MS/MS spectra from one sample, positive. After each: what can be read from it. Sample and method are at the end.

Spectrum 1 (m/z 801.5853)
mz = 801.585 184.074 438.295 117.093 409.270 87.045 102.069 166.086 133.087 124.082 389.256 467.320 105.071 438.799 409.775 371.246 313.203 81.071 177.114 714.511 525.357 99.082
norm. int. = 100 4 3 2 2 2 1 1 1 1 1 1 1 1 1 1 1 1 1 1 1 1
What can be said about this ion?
Low-mass fragments fit 99.082 C6H11O+, 87.045 C4H7O2+. RT = 434 s

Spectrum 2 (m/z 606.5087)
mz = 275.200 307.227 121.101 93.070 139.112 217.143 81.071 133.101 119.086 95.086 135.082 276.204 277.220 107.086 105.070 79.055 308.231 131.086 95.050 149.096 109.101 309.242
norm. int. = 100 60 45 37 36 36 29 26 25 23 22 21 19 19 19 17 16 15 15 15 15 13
label = [C18H27O2+] [C19H31O3+] [C9H13+] [C7H9+] [C9H15O+] [C11H21O4+] [C6H9+] [C10H13+] [C9H11+] [C7H11+] - - - [C8H11+] [C8H9+] [C6H7+] - [C10H11+] [C6H7O+] [C10H13O+] [C8H13+] [C19H33O3+]
Identity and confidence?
Likely formula C37H64O5 ([M+NH4]+, ion C37H68NO5+). A better scan would help confirm this. Estimated probability 0.74. RT = 434 s

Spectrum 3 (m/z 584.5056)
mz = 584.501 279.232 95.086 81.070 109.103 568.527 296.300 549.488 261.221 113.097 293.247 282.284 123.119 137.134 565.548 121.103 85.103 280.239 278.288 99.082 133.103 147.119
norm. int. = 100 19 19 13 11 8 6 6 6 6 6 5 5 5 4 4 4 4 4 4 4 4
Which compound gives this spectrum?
Low-mass fragments fit 113.097 C7H13O+, 95.086 C7H11+, 81.070 C6H9+. Candidate ion formulas, none certain: C38H66NO3+, score 0.23. RT = 439 s

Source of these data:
Source: Zea mays
Instrument: Q-Exactive
Study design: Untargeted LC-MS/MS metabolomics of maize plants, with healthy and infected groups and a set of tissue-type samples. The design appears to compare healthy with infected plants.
Health: healthy
Method: Q-Exactive LC-MS/MS
Dataset: 3D-Maize I
Accession: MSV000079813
